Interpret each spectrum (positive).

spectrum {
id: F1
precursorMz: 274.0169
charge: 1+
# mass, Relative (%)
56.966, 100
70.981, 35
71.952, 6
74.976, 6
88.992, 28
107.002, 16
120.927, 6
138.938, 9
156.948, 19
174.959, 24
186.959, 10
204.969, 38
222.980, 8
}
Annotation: Likely inorganic or metal-containing ion. Estimated probability 0.80. Observed at 20.5 min.

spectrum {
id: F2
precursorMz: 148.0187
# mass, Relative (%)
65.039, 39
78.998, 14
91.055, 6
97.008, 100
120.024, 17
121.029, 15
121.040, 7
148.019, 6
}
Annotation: Best ion formula, uncertain: C11H2N+. Possibly formed in the source. Observed at 20.7 min.

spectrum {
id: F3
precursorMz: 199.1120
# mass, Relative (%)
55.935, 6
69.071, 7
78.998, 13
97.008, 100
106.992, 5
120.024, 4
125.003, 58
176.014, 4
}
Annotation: The ion is C14H15O+. This ion alone may not settle the call. Some main peaks are unassigned, so the spectrum may be mixed. Observed at 20.7 min.

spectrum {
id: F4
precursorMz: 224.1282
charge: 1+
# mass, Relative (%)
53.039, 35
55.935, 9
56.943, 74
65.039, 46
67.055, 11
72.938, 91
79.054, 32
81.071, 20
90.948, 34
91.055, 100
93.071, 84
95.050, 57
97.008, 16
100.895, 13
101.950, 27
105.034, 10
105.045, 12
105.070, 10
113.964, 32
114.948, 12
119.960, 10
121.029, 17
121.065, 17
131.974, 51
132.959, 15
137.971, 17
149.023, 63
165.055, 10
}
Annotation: The ion is C12H18NO3+. Some main peaks are unassigned, so the spectrum may be mixed. Observed at 20.7 min.

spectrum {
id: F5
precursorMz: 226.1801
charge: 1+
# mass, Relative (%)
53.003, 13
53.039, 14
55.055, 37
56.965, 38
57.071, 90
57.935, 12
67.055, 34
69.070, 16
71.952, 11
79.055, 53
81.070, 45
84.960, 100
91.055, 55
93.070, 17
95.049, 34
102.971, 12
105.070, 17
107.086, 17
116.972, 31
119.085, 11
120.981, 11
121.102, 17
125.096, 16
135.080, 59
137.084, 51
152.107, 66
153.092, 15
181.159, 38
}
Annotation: The ion is C13H24NO2+. Estimated probability 0.99. Observed at 20.9 min.
Assigned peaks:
  53.003: C3HO+
  53.039: C4H5+
  55.055: C4H7+
  57.071: C4H9+
  67.055: C5H7+
  69.070: C5H9+
  79.055: C6H7+
  81.070: C6H9+
  91.055: C7H7+
  93.070: C7H9+
  95.049: C6H7O+
  105.070: C8H9+
  107.086: C8H11+
  119.085: C9H11+
  121.102: C9H13+
  125.096: C8H13O+
  137.084: C8H11NO+•
  152.107: C9H14NO+
  153.092: C9H13O2+
  181.159: C12H21O+

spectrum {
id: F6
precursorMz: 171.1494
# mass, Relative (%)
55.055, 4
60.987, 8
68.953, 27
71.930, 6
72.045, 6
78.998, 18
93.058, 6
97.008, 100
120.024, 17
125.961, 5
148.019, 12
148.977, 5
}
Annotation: Best ion formula, uncertain: C9H19N2O+. The call may need more than this one scan. Some main peaks are unassigned, so the spectrum may be mixed. Observed at 20.7 min.

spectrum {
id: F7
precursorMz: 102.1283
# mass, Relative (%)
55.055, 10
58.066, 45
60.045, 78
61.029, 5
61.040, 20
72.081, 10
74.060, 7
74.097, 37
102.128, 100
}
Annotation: Precursor loses C2H4 to 74.097. Fragments with one fitting formula: 72.081 C4H10N+. Formula: undetermined. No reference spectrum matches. Observed at 20.7 min.

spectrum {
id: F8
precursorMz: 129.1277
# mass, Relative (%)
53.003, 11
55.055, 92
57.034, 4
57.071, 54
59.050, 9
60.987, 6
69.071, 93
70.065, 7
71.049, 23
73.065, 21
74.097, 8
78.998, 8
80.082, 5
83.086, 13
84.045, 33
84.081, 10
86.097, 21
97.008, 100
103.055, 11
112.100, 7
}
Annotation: Precursor loses C2H6O to 83.086, C4H8 to 73.065. Fragments with one fitting formula: 86.097 C5H12N+, 84.081 C5H10N+, 83.086 C6H11+, 74.097 C4H12N+, 73.065 C4H9O+, 71.049 C4H7O+, 70.065 C4H8N+, 59.050 C3H7O+. Commonly read as 86.097 (leucine or isoleucine immonium), though other structures fit. Formula: undetermined. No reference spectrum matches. Observed at 20.5 min.

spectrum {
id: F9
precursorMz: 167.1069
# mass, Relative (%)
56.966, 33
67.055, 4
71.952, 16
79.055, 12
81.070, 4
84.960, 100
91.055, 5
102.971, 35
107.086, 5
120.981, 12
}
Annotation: Best ion formula, uncertain: C10H15O2+. The call may need more than this one scan. Some main peaks are unassigned, so the spectrum may be mixed. Observed at 20.5 min.

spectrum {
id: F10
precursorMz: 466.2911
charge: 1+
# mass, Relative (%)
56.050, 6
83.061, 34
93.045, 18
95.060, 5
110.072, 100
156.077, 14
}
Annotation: Best ion formula, uncertain: C24H40N3O6+. Likely class: Carboxylic acids and derivatives. Estimated probability 0.64. Observed at 20.7 min.
Assigned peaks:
  56.050: C3H6N+
  83.061: C4H7N2+
  93.045: C5H5N2+
  95.060: C5H7N2+
  110.072: C5H8N3+
  156.077: C6H10N3O2+

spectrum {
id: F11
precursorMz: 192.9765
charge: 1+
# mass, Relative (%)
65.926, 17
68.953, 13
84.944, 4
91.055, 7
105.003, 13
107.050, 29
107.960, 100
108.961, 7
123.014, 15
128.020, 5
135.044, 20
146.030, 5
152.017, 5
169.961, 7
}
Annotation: Formula: undetermined. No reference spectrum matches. Observed at 20.6 min.

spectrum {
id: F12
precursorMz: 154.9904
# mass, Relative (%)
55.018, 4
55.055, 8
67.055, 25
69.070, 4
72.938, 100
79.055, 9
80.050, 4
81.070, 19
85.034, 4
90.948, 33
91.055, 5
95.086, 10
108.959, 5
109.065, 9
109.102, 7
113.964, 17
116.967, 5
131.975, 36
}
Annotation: Likely iron adduct ion: FeC4H7N2O+. Estimated probability 0.95. Observed at 20.5 min.

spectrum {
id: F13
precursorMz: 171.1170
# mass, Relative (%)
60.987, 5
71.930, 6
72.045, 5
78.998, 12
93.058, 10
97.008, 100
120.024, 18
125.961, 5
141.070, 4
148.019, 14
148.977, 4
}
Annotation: The ion is C13H15+. Possibly formed in the source. Some main peaks are unassigned, so the spectrum may be mixed. Observed at 20.7 min.

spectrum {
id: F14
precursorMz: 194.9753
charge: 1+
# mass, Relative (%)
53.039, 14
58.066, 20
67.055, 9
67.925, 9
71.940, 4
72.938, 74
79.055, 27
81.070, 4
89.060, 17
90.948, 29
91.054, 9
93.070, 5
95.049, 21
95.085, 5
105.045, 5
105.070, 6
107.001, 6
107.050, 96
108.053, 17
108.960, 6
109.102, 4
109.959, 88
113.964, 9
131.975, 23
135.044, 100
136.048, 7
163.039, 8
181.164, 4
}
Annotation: Formula: undetermined. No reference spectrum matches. Observed at 20.6 min.

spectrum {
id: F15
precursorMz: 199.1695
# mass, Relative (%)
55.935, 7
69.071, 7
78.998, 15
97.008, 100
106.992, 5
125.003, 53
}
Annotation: The ion is C12H23O2+. This ion alone may not settle the call. Some main peaks are unassigned, so the spectrum may be mixed. Observed at 20.5 min.

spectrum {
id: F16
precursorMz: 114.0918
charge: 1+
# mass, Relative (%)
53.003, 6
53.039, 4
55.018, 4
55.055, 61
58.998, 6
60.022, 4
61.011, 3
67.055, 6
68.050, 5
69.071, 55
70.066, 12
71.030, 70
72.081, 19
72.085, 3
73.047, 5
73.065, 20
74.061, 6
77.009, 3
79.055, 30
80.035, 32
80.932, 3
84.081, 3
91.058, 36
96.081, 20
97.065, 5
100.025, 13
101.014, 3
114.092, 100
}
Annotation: The ion is C6H12NO+. Estimated probability 0.99. Observed at 20.6 min.
Assigned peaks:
  53.003: C3HO+
  53.039: C4H5+
  55.018: C3H3O+
  55.055: C4H7+
  67.055: C5H7+
  68.050: C4H6N+
  69.071: C5H9+
  70.066: C4H8N+
  72.081: C4H10N+
  73.065: C4H9O+
  74.061: C3H8NO+
  79.055: C6H7+
  84.081: C5H10N+
  96.081: C6H10N+
  97.065: C6H9O+
  114.092: C6H12NO+ (precursor)

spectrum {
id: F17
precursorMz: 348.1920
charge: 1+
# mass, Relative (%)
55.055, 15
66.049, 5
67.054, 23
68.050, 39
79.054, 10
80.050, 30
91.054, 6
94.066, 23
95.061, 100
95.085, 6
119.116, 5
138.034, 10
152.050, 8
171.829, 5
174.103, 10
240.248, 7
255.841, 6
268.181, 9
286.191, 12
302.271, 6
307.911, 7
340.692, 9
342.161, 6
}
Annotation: Fragments with one fitting formula: 174.103 C10H12N3+, 95.085 C7H11+, 95.061 C5H7N2+, 94.066 C6H8N+, 91.054 C7H7+, 80.050 C5H6N+, 79.054 C6H7+, 67.054 C5H7+. Formula: undetermined. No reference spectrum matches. Observed at 20.4 min.

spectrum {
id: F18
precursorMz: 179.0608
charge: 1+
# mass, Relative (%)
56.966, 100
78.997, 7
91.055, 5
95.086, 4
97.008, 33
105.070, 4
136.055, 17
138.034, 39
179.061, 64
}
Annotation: Precursor loses HNCO to 136.055. Fragments with one fitting formula: 91.055 C7H7+. Formula: undetermined. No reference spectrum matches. Observed at 20.8 min.

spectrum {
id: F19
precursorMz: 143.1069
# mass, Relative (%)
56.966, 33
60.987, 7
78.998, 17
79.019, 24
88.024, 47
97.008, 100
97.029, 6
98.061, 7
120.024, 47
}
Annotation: Best ion formula, uncertain: C8H15O2+. The call may need more than this one scan. Some main peaks are unassigned, so the spectrum may be mixed. Observed at 20.6 min.

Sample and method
Acquired on: Thermo-Fisher Q-Orbitrap MS/MS
Preparation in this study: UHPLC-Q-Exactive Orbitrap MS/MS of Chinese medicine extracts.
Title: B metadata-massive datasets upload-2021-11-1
